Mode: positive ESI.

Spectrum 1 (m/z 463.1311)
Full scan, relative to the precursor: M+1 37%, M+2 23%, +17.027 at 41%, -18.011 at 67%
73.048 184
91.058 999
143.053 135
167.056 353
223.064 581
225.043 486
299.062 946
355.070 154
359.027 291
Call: Tentative composition C23H22F3N2O3S+. Likely class: Organooxygen compounds. Eluted at 201 s.
Peak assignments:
355.070 C19H10F3N2O2+
299.062 C16H13NO3S+•
143.053 C7H11OS+
91.058 C4H11S+

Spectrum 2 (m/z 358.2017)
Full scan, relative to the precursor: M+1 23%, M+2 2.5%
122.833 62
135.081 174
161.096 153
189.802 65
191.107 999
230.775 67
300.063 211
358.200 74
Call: Likely Bisphenol A diglycidyl ether, CC(C)(c1ccc(OCC2CO2)cc1)c1ccc(OCC2CO2)cc1 (C21H24O4, [M+NH4]+). Eluted at 202 s.
Peak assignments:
358.200 precursor
191.107 C12H15O2+ from *C(C)(C)c1ccc(OCC2CO2)cc1
161.096 C11H13O+
135.081 C9H11O+
Possible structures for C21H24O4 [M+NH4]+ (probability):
Bisphenol A diglycidyl ether, CC(C)(c1ccc(OCC2CO2)cc1)c1ccc(OCC2CO2)cc1 87%
something else 13%

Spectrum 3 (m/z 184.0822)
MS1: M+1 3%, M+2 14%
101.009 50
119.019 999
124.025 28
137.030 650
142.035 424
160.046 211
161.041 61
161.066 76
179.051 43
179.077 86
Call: Probably not a sample metabolite as such: magnesium adduct ion, MgC7H14NO3+. Eluted at 202 s.

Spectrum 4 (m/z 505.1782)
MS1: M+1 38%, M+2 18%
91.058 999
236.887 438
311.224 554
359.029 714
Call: Reads as siloxane background ion. This scan alone may not settle the call. Eluted at 202 s.

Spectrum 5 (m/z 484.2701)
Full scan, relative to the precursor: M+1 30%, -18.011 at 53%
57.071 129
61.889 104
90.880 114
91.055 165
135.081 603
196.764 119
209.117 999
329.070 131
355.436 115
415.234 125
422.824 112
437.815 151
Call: Tentative composition C28H38NO6+. Another ion of the same compound would help confirm this. Eluted at 203 s.
Peak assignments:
209.117 C12H17O3+
135.081 C9H11O+
91.055 C7H7+
57.071 C4H9+

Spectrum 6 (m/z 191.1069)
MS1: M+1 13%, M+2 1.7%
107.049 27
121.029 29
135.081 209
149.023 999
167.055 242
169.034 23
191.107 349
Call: Composition C12H15O2+; not identified further. Another ion of the same compound would help confirm this. Much of the strong signal is not assigned to this ion. Eluted at 203 s.

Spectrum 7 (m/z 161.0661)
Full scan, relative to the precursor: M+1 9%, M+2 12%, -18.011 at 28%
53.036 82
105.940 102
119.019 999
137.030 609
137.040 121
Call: Probably not a sample metabolite as such: magnesium adduct ion, MgC5H13O4+. This scan alone may not settle the call. Eluted at 203 s.

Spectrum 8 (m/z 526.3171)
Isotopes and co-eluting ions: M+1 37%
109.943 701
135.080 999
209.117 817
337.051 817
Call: C31H44NO6+; most likely C31H40O6 as [M+NH4]+. No structure assigned. This scan alone may not settle the call. Eluted at 203 s.
Peak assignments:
209.117 C12H17O3+
135.080 C9H11O+
Possible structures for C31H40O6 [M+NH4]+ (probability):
CC(C)OCC(O)COc1ccc(C(C)(C)c2ccc(OCC(O)COCc3ccccc3)cc2)cc1 (in silico) 17%
something else 83%

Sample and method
Organism: Homo sapiens
Mass spectrometer: Thermo Scientific Q Exactive Orbitrap
Method: lipidomics positive mode
Time: run-in start (before transplantation)
Treatment: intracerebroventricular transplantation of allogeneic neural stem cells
Material: cerebrospinal fluid
Clinical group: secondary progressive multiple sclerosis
Run details: time group: START
Data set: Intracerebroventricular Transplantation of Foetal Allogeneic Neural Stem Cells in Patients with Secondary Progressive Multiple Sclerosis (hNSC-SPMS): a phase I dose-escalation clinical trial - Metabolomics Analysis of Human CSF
